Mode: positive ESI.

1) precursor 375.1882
86.096 100 C5H12N+
200.139 66 C9H18N3O2+ loss of C6H9NO5
129.102 36 C6H13N2O+
84.081 26 C5H10N+
84.044 19 C4H6NO+
201.123 18 C9H17N2O3+ loss of C6H10N2O4
72.081 18 C4H10N+
130.086 16 C6H12NO2+
183.112 16 C9H15N2O2+ loss of C6H12N2O5
70.065 15 C4H8N+
134.045 15 C4H8NO4+
147.113 12 C6H15N2O2+
147.076 12 C5H11N2O3+
155.118 11 C8H15N2O+
228.134 11 C10H18N3O3+ loss of C5H9NO4
215.139 11 C10H19N2O3+ loss of C5H8N2O4
130.050 7 C5H8NO3+
196.144 6 C10H18N3O+ loss of C5H9NO6
197.128 5 C10H17N2O2+ loss of C5H10N2O5
118.086 5 C5H12NO2+
87.100 5
102.055 5 C4H8NO2+
129.066 5 C5H9N2O2+
243.133 4 C11H19N2O4+ loss of C4H8N2O3
175.119 4 C6H15N4O2+
Interpretation: Tentatively Asp-Leu-Gln, CC(C)CC(NC(=O)C(N)CC(=O)O)C(=O)NC(CCC(N)=O)C(=O)O or a related isomer (C15H26N4O7, [M+H]+). It comes off at 0.5 min.

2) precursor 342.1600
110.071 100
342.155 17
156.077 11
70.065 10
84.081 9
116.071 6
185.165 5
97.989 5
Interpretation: By mass alone: 116.071 C5H10NO2+, 110.071 C5H8N3+, 84.081 C5H10N+, 70.065 C4H8N+. Often a marker: 110.071 (histidine immonium); isomers are possible. Candidate ion formulas, none certain: C19H21FN3O2+ (92% of fragment height). It comes off at 0.6 min.

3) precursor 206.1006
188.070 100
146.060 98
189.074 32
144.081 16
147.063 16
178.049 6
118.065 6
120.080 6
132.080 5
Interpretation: Likely Tryptophan, NC(Cc1c[nH]c2ccccc12)C(=O)O (C11H12N2O2, [M+H]+). Class: Indoles and derivatives. The selected precursor is its M+1 isotope peak. It comes off at 0.9 min.

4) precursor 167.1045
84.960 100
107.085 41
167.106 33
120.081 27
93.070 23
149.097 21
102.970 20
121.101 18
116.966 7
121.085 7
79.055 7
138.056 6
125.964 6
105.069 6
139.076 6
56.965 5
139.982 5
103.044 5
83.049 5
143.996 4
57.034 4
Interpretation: By mass alone: 120.081 C8H10N+, 107.085 C8H11+, 105.069 C8H9+, 93.070 C7H9+. Often a marker: 120.081 (phenylalanine immonium); isomers are possible. It comes off at 2.5 min.

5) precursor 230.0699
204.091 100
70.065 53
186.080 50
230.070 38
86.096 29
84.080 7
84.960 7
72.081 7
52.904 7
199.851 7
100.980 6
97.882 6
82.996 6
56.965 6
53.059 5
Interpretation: Losses from the precursor: CO2 to 186.080. By mass alone: 86.096 C5H12N+, 84.080 C5H10N+, 72.081 C4H10N+, 70.065 C4H8N+. Often a marker: 86.096 (leucine or isoleucine immonium), 70.065 (proline immonium); isomers are possible. It comes off at 2.6 min.

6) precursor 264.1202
264.119 100 C12H19NNaO4+ (precursor)
164.107 17 C10H14NO+ loss of C2H5NaO3
84.081 11 C5H10N+ loss of C7H9NaO4
144.033 10
62.076 7
Interpretation: Ion formula probably C12H19NNaO4+. Another ion of the same compound would help confirm this. It comes off at 2.7 min.

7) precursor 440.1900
440.189 100 C21H30NO9+ (precursor)
260.125 53
262.141 25
203.052 11
84.081 8
86.096 7
99.045 7
220.251 6
347.225 6
136.051 6 C8H8O2+•
115.045 5
70.065 5
Interpretation: Ion formula probably C21H30NO9+. Another ion of the same compound would help confirm this. It comes off at 2.8 min.

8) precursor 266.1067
182.049 100 C6H8N5S+ (*Nc1nc(SC)nc2nc[nH]c12)
266.107 78 C11H16N5OS+ (precursor)
248.097 34 C11H14N5S+ loss of H2O
231.071 6
72.081 5 C4H10N+ loss of C7H6N4OS
Interpretation: Likely CSc1nc(NCC=C(C)CO)c2[nH]cnc2n1 (C11H15N5OS, [M+H]+). Class: Imidazopyrimidines. It comes off at 3.0 min.
Ranked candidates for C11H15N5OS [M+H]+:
- CSc1nc(NCC=C(C)CO)c2[nH]cnc2n1 80%
- other 20%

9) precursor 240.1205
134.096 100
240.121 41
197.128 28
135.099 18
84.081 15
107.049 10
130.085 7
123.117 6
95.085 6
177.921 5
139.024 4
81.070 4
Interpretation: By mass alone: 95.085 C7H11+, 84.081 C5H10N+. Often a marker: 84.081 (lysine or pipecolate immonium); isomers are possible. It comes off at 3.0 min.

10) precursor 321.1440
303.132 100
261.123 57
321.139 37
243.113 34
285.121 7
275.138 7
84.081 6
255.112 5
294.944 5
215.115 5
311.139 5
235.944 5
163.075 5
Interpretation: Ion C16H21N2O5+, likely [M+H]+ of C16H20N2O5; structure open. It comes off at 3.1 min.

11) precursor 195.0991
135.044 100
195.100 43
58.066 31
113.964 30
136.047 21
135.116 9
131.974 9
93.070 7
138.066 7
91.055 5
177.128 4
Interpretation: By mass alone: 138.066 C6H8N3O+, 58.066 C3H8N+. It comes off at 3.2 min.

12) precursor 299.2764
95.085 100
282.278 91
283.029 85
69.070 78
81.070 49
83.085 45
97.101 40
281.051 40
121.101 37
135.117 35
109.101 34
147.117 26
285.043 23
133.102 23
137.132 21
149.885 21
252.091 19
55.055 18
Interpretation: Ion formula probably C18H36NO2+. The selected precursor is its M+1 isotope peak. It comes off at 5.9 min.

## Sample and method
Species: Mus musculus
Acquired on: Q Exactive
Latitude and longitude as deposited: 42.06 N, 87.67 W
Sleep: ad libitum
Treatment: MV
Extract: methanol-water (1:1)
Method: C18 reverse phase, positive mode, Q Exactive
Material: stool
Strain: C57BL/6N
Time: pre sleep deprivation
Dataset: ONR Primary - Stool
